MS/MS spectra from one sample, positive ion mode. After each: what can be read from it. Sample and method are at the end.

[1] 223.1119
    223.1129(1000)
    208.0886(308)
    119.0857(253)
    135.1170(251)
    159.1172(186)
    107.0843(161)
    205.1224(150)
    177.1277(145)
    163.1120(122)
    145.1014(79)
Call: The ion is C16H15O+. It comes off at 7.7 min.

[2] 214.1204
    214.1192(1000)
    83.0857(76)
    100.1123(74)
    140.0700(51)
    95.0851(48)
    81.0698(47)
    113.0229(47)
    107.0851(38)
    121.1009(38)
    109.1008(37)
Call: Tentative composition C12H17NNaO+. A better scan would help confirm this. It comes off at 7.9 min.
Peaks: 214.1192 = precursor; 121.1009 = C9H13+ (loss of C3H4NNaO); 113.0229 = C6H4NNa+•; 109.1008 = C8H13+; 107.0851 = C8H11+; 100.1123 = C6H14N+; 95.0851 = C7H11+; 83.0857 = C6H11+; 81.0698 = C6H9+

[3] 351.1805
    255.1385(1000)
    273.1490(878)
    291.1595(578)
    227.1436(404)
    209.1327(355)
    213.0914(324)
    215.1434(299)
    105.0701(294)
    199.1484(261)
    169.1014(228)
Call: The ion is C19H27O6+. A better scan would help confirm this. It comes off at 7.9 min.
Peaks: 291.1595 = C17H23O4+ (loss of C2H4O2); 273.1490 = C17H21O3+ (loss of C2H6O3); 255.1385 = C17H19O2+ (loss of C2H8O4); 227.1436 = C16H19O+; 215.1434 = C15H19O+; 209.1327 = C16H17+; 199.1484 = C15H19+; 169.1014 = C13H13+; 105.0701 = C8H9+

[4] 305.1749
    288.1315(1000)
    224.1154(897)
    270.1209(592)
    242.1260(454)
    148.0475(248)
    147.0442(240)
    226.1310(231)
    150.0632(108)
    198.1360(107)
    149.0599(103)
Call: The ion is C18H25O4+. A better scan would help confirm this. Some main peaks are unassigned, so the spectrum may be mixed. It comes off at 7.6 min.

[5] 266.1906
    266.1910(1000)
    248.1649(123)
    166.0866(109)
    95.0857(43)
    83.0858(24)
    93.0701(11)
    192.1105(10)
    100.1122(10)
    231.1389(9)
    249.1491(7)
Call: Small ions: 100.1122 C6H14N+, 95.0857 C7H11+, 93.0701 C7H9+, 83.0858 C6H11+. It comes off at 7.8 min.

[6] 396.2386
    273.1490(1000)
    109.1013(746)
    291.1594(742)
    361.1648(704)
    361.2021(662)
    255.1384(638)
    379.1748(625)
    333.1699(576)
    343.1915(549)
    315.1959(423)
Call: C21H34NO6+; most likely C21H30O6 as [M+NH4]+. No structure assigned. It comes off at 7.9 min.
Peaks: 361.2021 = C21H29O5+ (loss of H2O + NH3); 343.1915 = C21H27O4+ (loss of 2 H2O + NH3); 333.1699 = C19H25O5+ (loss of C2H9NO); 315.1959 = C20H27O3+ (loss of CH7NO3); 291.1594 = C17H23O4+; 109.1013 = C8H13+

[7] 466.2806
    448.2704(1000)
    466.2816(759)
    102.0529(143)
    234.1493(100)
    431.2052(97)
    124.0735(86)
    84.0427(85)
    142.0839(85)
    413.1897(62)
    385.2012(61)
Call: The ion is C25H40NO7+. A better scan would help confirm this. It comes off at 7.7 min.
Peaks: 466.2816 = precursor; 448.2704 = C25H38NO6+ (loss of H2O); 385.2012 = C23H29O5+ (loss of C2H11NO2); 234.1493 = C14H20NO2+

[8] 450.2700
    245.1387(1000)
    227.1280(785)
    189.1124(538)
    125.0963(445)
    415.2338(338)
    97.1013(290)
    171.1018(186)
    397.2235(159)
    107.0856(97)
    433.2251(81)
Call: Tentative composition C21H40NO9+. It comes off at 7.9 min.
Peaks: 415.2338 = C21H35O8+ (loss of H2O + NH3); 397.2235 = C21H33O7+ (loss of 2 H2O + NH3); 245.1387 = C12H21O5+; 227.1280 = C12H19O4+; 189.1124 = C9H17O4+; 171.1018 = C9H15O3+; 125.0963 = C8H13O+; 107.0856 = C8H11+; 97.1013 = C7H13+

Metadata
Source given for the study: environmental samples
Mass spectrometer: Q Exactive
Study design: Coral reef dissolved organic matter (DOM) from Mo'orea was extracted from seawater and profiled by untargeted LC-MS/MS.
Method: Q Exactive LC-MS/MS, PPL extract
Material: seawater DOM (PPL extract)
Setting: coral reef, Mo'orea
Title: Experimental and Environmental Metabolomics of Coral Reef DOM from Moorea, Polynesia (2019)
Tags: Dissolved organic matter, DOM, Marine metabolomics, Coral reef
